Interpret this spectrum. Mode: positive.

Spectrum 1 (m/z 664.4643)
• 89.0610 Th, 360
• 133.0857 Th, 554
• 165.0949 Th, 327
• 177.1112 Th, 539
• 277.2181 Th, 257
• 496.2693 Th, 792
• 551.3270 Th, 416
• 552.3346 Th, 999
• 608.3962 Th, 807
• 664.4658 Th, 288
Tentative composition C39H62N5O2S+. Eluted at 16.7 min.
Peak assignments: 664.4658 C39H62N5O2S+ (precursor); 608.3962 C35H54N5O2S+ loss of C4H8; 552.3346 C31H46N5O2S+; 551.3270 C31H45N5O2S+•; 165.0949 C7H17O2S+
Structure candidates for C39H61N5O2S [M+H]+, most likely first: 0.21 CCCCCCCCSc1nc(Nc2cc(C(C)(C)C)c(O)c(C(C)(C)C)c2)nc(Nc2cc(C(C)(C)C)c(O)c(C(C)(C)C)c2)n1; 0.07 CCCCCCCCSc1nc(Nc2cc(C(C)CC)c(O)c(C(C)CC)c2)nc(Nc2cc(C(C)CC)c(O)c(C(C)CC)c2)n1; 0.04 CCCCCCCCSc1nc(Nc2ccc(O)c(C(C)(C)C)c2C(C)(C)C)nc(Nc2ccc(O)c(C(C)(C)C)c2C(C)(C)C)n1; 0.04 CCCCCCC(C)Sc1nc(Nc2cc(C(C)(C)C)c(O)c(C(C)(C)C)c2)nc(Nc2cc(C(C)(C)C)c(O)c(C(C)(C)C)c2)n1; 0.64 not listed

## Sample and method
Organism or sample type: Mus musculus
Acquired on: 6545 Q-TOF LC/MS
Extract: chloroform-methanol-water (1:3:1)
Treatment: ARDS, sham treatment
Material: bronchoalveolar lavage fluid
Latitude and longitude as deposited: 40.00 N, 83.02 W
Health: ARDS
Project: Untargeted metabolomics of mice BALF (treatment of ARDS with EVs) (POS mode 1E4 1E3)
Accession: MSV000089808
